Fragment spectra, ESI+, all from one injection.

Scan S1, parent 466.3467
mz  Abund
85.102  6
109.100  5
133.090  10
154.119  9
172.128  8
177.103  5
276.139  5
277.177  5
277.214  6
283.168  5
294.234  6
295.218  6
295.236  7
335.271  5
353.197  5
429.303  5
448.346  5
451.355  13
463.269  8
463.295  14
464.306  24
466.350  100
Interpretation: Small ions: 85.102 C6H13+. Eluted at 6.4 min.

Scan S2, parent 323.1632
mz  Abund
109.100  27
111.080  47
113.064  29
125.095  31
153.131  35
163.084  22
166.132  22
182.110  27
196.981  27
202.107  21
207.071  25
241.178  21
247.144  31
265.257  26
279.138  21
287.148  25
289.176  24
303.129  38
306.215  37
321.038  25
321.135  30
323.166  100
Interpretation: Losses from the precursor: H2S to 289.176. Eluted at 4.4 min.

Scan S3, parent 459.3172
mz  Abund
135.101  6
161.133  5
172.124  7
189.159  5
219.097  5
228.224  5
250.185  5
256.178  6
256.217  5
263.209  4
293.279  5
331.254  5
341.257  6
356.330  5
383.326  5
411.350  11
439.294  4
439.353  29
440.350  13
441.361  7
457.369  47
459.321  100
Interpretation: Small ions: 135.101 C6H15O3+. Eluted at 8.1 min.

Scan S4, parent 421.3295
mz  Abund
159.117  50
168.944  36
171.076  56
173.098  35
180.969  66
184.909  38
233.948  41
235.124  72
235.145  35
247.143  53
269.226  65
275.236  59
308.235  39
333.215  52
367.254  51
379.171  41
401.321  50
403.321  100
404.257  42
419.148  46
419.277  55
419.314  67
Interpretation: Ion formula probably C26H45O4+. Eluted at 7.7 min.

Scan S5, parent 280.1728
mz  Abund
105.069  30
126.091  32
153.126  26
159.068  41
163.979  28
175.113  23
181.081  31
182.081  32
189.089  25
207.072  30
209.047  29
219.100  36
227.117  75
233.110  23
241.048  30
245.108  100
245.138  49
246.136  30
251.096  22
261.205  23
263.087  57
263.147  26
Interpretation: Losses from the precursor: NH3 to 263.147, H2O + NH3 to 245.138. Eluted at 3.0 min.

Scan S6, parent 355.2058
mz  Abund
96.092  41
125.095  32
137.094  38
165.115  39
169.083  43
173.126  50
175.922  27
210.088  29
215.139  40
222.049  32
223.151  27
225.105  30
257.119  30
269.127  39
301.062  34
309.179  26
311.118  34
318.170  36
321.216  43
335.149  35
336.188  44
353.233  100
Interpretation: Losses from the precursor: H2S to 321.216. Eluted at 5.1 min.

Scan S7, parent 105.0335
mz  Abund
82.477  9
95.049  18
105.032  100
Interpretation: The ion is C7H5O+. May be an in-source fragment. Eluted at 5.9 min.

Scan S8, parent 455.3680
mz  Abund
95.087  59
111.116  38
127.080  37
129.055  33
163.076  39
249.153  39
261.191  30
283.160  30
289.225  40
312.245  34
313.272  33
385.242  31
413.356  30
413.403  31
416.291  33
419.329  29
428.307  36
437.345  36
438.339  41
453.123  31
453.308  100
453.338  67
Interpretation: Losses from the precursor: NH3 to 438.339, C2H2O to 413.356. Small ions: 111.116 C8H15+, 95.087 C7H11+. Eluted at 7.8 min.

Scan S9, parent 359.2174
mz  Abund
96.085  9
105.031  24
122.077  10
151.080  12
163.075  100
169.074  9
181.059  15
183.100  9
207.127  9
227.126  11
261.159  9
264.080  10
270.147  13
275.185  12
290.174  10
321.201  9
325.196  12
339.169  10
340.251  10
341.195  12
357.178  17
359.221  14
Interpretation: Ranked ion formulas (unconfirmed): C17H31N2O6+ (59% of fragment height). Eluted at 4.3 min.

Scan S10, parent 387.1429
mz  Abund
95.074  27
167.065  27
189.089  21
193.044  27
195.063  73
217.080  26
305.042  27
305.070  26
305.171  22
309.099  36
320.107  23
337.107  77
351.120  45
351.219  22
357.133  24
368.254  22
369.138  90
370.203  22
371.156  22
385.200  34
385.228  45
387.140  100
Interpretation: Ion formula probably C21H23O7+. Some main peaks are unassigned, so the spectrum may be mixed. Eluted at 3.7 min.

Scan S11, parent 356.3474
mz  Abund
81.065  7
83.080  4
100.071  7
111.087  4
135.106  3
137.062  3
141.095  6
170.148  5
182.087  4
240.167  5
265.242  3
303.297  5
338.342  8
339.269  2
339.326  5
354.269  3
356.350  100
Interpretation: Ion formula probably C22H46NO2+. This scan alone may not settle the call. Eluted at 8.4 min.

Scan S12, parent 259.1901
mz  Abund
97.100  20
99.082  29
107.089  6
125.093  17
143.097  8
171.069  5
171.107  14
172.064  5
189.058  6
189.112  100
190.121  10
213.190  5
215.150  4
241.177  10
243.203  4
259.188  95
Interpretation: Ranked ion formulas (unconfirmed): C14H27O4+ (31% of fragment height). The first would be C14H26O4 as [M+H]+. If C14H27O4+: fragment formulas: 189.112 C9H17O4+, 97.100 C7H13+. Eluted at 5.5 min.

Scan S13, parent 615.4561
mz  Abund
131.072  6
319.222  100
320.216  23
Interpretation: Ion formula probably C36H64NaO6+. This scan alone may not settle the call. Eluted at 6.4 min.
Peak assignments: 319.222 C18H32NaO3+

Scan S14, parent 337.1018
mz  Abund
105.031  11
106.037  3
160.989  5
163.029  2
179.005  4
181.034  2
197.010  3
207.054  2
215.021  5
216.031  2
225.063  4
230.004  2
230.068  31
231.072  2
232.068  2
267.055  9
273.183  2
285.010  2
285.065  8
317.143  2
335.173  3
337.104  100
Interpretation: [M+Na]+ of C18H18O5, probably Diethylene glycol dibenzoate, O=C(OCCOCCOC(=O)c1ccccc1)c1ccccc1. Eluted at 3.3 min.
Candidates for C18H18O5 [M+Na]+, with the chance of each: Diethylene glycol dibenzoate, O=C(OCCOCCOC(=O)c1ccccc1)c1ccccc1 80%; none of these 20%
Peak assignments: 337.104 precursor; 105.031 C5H6NaO+

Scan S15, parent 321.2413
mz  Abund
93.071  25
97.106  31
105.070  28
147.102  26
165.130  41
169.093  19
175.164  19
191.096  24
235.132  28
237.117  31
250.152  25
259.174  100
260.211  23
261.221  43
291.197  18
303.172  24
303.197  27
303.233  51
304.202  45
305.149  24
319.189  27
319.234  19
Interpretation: Ion formula probably C20H33O3+. Eluted at 5.2 min.

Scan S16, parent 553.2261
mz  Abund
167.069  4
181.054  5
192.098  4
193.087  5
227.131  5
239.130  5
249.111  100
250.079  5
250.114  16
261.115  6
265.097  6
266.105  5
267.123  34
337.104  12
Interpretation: C27H37O12+; most likely C27H36O12 as [M+H]+. No structure assigned. Eluted at 2.9 min.
Candidates for C27H36O12 [M+H]+, with the chance of each: Lyoniside, COc1cc(C2c3c(cc(OC)c(O)c3OC)CC(CO)C2COC2OCC(O)C(O)C2O)cc(OC)c1O 30%; COc1cc(C2c3c(cc(OC)c(O)c3OC)CC(CO)C2COC2OC(CO)C(O)C(O)C2O)ccc1O 6%; none of these 64%
Peak assignments: 267.123 C14H19O5+; 261.115 C15H17O4+; 249.111 C14H17O4+; 239.130 C13H19O4+; 193.087 C11H13O3+; 167.069 C9H11O3+

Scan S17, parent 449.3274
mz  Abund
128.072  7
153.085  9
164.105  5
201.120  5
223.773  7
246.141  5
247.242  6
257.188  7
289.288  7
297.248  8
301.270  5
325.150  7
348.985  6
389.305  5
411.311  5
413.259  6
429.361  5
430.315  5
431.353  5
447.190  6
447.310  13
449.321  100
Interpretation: Losses from the precursor: C2H4O2 to 389.305. Small ions: 128.072 C6H10NO2+. Eluted at 8.2 min.

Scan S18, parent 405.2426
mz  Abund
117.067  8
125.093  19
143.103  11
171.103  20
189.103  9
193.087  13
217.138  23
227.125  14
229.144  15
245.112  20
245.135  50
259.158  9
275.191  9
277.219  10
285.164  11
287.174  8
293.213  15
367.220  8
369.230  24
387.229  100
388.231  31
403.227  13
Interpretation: Ion formula probably C20H37O8+. This scan alone may not settle the call. Eluted at 4.2 min.

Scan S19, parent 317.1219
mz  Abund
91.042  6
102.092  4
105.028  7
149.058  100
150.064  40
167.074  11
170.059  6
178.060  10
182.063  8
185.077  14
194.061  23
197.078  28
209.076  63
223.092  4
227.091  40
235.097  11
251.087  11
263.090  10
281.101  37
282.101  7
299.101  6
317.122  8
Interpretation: Ion formula probably C14H21O8+. May be an in-source fragment. Eluted at 2.2 min.
Peak assignments: 317.122 precursor; 281.101 C14H17O6+ (loss of 2 H2O); 263.090 C14H15O5+ (loss of 3 H2O); 235.097 C13H15O4+ (loss of CH6O4); 227.091 C11H15O5+ (loss of C3H6O3); 149.058 C9H9O2+ (loss of C5H12O6)

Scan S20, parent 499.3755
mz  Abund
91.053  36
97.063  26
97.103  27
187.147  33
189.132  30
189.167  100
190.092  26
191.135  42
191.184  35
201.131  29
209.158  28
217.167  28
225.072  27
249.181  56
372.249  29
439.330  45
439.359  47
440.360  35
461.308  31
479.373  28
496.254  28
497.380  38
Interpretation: Losses from the precursor: HF to 479.373, C2H4O2 to 439.359. Small ions: 97.103 C7H13+. Eluted at 7.5 min.

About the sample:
Source given for the study: environmental samples
Acquired on: maXis
Study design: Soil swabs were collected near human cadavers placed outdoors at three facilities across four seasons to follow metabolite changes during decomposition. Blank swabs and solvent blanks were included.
Material: soil swab near human cadaver
Method: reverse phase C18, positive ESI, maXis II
Treatment: cadaver decomposition
Setting: semi-arid steppe facility
Title: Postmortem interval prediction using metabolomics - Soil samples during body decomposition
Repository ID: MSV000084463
